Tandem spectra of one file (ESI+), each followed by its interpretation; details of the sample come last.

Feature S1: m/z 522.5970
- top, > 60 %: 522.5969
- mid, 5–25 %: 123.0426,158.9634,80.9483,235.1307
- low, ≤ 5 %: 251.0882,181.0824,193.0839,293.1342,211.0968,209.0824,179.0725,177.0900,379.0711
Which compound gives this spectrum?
Tentative composition C36H76N+. A better scan would help confirm this. Retention time: 705 s.

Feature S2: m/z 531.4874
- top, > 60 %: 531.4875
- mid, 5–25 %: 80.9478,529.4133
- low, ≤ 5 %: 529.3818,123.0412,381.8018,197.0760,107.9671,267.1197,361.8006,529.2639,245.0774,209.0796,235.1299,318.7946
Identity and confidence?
The ion is C32H64N2NaO2+. Another ion of the same compound would help confirm this. Retention time: 672 s.

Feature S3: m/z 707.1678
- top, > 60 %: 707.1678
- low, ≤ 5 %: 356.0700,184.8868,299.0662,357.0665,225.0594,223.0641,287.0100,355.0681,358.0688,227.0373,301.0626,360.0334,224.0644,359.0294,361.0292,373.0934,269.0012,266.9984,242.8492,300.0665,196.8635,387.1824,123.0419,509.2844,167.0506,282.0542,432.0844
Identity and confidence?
Reads as siloxane background ion. A better scan would help confirm this. Estimated probability 0.93. Retention time: 604 s.

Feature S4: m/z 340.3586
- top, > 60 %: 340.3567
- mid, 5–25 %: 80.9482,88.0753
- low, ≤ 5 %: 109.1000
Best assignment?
The ion is C22H46NO+. A better scan would help confirm this. Retention time: 620 s.

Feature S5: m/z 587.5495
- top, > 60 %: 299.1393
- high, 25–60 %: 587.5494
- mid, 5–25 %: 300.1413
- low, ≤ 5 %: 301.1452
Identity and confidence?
The ion is C36H72N2NaO2+. Another ion of the same compound would help confirm this. Retention time: 566 s.

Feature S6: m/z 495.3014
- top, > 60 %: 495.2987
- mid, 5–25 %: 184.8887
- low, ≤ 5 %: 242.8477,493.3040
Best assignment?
Tentative composition C33H39N2O2+. Retention time: 588 s.

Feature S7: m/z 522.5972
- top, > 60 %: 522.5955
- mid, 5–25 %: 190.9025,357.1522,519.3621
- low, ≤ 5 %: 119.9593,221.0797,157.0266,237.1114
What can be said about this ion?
The ion is C36H76N+. A better scan would help confirm this. Retention time: 649 s.

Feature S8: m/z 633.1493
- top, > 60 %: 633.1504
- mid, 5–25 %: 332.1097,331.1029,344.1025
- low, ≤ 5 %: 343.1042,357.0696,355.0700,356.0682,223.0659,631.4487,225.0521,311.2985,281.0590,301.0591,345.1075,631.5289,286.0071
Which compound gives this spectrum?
Reads as siloxane background ion. A better scan would help confirm this. Estimated probability 0.93. Retention time: 576 s.

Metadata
Sample origin: Homo sapiens
MS platform: maXis
Preparation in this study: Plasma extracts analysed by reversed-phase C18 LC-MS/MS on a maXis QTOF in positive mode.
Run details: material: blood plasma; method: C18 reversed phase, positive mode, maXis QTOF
Title: ONR - Human-Plasma - QTOF
Accession: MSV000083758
